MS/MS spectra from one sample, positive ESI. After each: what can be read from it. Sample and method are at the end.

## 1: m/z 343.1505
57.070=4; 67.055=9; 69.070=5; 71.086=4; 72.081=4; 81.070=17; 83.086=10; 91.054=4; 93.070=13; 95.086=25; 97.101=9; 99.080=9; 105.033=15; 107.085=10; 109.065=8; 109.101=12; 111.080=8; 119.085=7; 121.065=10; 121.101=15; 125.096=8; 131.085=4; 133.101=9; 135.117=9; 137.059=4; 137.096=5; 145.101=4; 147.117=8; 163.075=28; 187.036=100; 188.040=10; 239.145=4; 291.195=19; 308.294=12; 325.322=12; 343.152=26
Likely formula C18H24O5 ([M+Na]+, ion C18H24NaO5+). (p = 0.89). Eluted at 252 s.

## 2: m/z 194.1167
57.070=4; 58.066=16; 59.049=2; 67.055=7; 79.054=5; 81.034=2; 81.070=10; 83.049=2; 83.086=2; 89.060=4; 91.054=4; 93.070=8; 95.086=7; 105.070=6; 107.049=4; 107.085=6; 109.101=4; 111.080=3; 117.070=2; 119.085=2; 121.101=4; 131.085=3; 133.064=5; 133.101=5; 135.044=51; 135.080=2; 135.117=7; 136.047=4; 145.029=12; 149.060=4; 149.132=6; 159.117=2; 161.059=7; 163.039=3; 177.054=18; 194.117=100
Precursor loses C3H9N to 135.044. Tentative composition C11H16NO2+. (p = 0.79). Eluted at 248 s.
Chance of each structure for C11H16NO2 [M]+: 16% (4-carboxyphenyl)methyl-trimethylazanium, C[N+](C)(C)Cc1ccc(C(=O)O)cc1; 84% other

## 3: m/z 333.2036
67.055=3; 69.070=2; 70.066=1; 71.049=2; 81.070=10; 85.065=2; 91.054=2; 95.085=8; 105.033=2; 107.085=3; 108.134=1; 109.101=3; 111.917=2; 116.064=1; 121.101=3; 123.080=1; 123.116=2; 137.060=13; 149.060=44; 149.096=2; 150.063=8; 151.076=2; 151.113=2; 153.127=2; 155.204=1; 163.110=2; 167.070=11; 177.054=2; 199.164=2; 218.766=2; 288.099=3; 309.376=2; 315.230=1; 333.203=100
Likely formula C18H30O4 ([M+Na]+, ion C18H30NaO4+). (p = 0.71). Eluted at 252 s.

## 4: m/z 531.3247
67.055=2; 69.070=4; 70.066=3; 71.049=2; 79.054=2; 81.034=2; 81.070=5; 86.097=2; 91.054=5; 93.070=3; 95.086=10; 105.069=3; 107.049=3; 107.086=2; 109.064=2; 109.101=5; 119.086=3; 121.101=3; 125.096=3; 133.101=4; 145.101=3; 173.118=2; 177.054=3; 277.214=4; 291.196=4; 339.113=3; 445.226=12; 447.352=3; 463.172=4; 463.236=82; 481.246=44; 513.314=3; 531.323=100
Small ions: 133.101 C10H13+, 109.101 C8H13+, 95.086 C7H11+, 91.054 C7H7+, 81.070 C6H9+. No formula scored well. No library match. Eluted at 254 s.

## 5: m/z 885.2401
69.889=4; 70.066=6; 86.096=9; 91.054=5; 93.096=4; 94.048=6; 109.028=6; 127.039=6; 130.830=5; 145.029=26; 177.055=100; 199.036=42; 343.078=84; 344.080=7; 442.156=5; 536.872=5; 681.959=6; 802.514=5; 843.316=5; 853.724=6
[M+Na]+ of C40H46O21; a weak lead is COc1cc(C=CC(=O)OCC2OC(COC(C)=O)(OC3OC(COC(C)=O)C(O)C(OC(C)=O)C3OC(C)=O)C(OC(=O)C=Cc3ccc(O)c(OC)c3)C2O)ccc1O or something close to it. Likely class: Carboxylic acids and derivatives. (p = 0.52). Eluted at 249 s.
Chance of each structure for C40H46O21 [M+Na]+: 30% COc1cc(C=CC(=O)OCC2OC(COC(C)=O)(OC3OC(COC(C)=O)C(OC(C)=O)C(O)C3OC(C)=O)C(OC(=O)C=Cc3ccc(O)c(OC)c3)C2O)ccc1O; 19% COc1cc(C=CC(=O)OCC2OC(COC(C)=O)(OC3OC(COC(C)=O)C(O)C(OC(C)=O)C3OC(C)=O)C(OC(=O)C=Cc3ccc(O)c(OC)c3)C2O)ccc1O; 12% COc1cc(C=CC(=O)OCC2OC(COC(C)=O)(OC3OC(COC(C)=O)C(OC(C)=O)C(OC(C)=O)C3O)C(OC(=O)C=Cc3ccc(O)c(OC)c3)C2O)ccc1O; 6% COc1cc(C=CC(=O)OCC2OC(CO)(OC3OC(COC(C)=O)C(OC(C)=O)C(OC(C)=O)C3OC(C)=O)C(OC(=O)C=Cc3ccc(O)c(OC)c3)C2O)ccc1O; 33% other

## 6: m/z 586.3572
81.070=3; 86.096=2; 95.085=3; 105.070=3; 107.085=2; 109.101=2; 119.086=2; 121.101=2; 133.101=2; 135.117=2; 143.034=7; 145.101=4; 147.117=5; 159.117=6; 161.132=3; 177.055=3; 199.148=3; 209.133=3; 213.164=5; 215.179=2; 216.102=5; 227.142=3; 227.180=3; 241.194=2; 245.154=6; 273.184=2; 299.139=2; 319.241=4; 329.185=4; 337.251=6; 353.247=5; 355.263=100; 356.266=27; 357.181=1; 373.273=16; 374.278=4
Likely formula C30H48O10 ([M+NH4]+, ion C30H52NO10+). Much of the strong signal is not assigned to this ion. Eluted at 251 s.

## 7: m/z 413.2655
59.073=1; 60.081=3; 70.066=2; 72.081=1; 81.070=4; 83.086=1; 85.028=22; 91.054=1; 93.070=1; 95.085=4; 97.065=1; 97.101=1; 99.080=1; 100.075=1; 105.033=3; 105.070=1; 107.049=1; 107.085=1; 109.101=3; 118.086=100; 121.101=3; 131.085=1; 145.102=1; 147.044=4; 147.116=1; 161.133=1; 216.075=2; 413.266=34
Ion formula C24H38NaO4+; adduct and structure open. A better scan would help confirm this. Much of the strong signal is not assigned to this ion. Eluted at 248 s.

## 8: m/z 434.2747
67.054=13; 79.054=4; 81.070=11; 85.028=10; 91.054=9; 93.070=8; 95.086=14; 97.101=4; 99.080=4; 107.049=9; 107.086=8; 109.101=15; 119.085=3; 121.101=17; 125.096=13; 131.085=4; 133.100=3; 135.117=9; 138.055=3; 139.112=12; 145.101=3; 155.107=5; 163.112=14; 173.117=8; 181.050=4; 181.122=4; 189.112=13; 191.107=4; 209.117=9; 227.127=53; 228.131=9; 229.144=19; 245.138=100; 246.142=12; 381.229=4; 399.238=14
Precursor loses H2O + NH3 to 399.238. Likely formula C21H36O8 ([M+NH4]+, ion C21H40NO8+). (p = 0.89). Eluted at 254 s.

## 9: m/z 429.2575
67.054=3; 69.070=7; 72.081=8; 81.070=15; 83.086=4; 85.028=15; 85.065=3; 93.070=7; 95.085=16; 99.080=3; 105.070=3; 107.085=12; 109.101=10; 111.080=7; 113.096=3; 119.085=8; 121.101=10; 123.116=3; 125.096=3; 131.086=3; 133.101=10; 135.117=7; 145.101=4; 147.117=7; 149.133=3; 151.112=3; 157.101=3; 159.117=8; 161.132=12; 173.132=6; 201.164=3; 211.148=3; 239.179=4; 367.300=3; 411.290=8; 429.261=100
Likely formula C24H38O5 ([M+Na]+, ion C24H38NaO5+). (p = 0.79). Eluted at 252 s.

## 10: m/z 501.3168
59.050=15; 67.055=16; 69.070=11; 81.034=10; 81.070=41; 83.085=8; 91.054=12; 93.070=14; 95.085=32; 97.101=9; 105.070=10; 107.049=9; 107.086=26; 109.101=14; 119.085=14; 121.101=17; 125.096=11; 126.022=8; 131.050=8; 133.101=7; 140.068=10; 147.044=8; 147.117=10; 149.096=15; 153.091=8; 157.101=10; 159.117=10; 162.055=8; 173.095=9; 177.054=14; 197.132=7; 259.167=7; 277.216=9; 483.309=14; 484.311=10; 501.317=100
Ion formula C30H45O6+; adduct and structure open. A better scan would help confirm this. (p = 0.92). Eluted at 248 s.

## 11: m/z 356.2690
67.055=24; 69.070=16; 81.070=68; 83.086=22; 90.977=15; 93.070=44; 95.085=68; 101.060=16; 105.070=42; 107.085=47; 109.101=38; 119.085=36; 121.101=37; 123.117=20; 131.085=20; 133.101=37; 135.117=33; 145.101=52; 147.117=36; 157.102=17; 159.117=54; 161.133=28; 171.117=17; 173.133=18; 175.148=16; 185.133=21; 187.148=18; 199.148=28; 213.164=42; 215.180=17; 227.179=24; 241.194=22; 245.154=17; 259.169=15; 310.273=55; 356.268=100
Small ions: 159.117 C12H15+, 145.101 C11H13+, 107.085 C8H11+, 95.085 C7H11+, 81.070 C6H9+. No formula scored well. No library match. Eluted at 251 s.

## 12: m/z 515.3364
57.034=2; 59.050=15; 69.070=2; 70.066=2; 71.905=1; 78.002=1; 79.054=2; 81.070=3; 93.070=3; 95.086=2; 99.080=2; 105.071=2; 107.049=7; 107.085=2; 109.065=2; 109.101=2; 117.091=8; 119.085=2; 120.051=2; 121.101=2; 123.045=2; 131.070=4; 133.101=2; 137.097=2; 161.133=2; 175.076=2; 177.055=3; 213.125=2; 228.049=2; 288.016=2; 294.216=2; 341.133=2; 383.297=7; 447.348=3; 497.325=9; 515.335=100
Precursor loses H2O to 497.325. Small ions: 137.097 C9H13O+, 93.070 C7H9+, 81.070 C6H9+, 70.066 C4H8N+, 59.050 C3H7O+. Possible markers: 70.066 (proline immonium). No formula scored well. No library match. Eluted at 253 s.

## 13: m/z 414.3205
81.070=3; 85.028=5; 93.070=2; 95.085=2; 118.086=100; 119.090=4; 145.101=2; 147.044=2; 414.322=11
Likely formula C23H43NO5 ([M+H]+, ion C23H44NO5+). Likely class: Fatty Acyls. A better scan would help confirm this. (p = 0.83). Eluted at 249 s.

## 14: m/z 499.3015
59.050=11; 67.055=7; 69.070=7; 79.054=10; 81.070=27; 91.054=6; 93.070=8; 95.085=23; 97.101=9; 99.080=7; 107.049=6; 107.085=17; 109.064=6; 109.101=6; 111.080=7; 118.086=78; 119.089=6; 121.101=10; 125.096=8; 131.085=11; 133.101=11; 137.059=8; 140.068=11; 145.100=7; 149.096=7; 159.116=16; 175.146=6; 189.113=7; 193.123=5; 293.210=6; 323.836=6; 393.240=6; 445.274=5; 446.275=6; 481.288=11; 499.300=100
Small ions: 118.086 C5H12NO2+, 107.085 C8H11+, 95.085 C7H11+, 81.070 C6H9+, 59.050 C3H7O+. Candidate ion formulas, none certain: C25H43N2O8+ 0.48. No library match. Eluted at 251 s.

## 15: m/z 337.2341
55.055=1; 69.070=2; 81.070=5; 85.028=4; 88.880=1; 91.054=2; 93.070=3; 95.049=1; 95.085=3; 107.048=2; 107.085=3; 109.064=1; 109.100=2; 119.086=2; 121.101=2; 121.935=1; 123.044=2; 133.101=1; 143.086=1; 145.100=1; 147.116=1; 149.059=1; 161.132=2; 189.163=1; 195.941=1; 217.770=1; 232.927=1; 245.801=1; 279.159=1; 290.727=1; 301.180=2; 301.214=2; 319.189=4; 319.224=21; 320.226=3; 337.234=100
Precursor loses H2O to 319.224, 2 H2O to 301.214. Tentative composition C18H34NaO4+. (p = 0.55). Eluted at 252 s.

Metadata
Source: Mus musculus
Acquired on: Q Exactive
Run details: method: C18 UHPLC, Q Exactive, positive mode; strain: C57BL/6N; material: feces
Study: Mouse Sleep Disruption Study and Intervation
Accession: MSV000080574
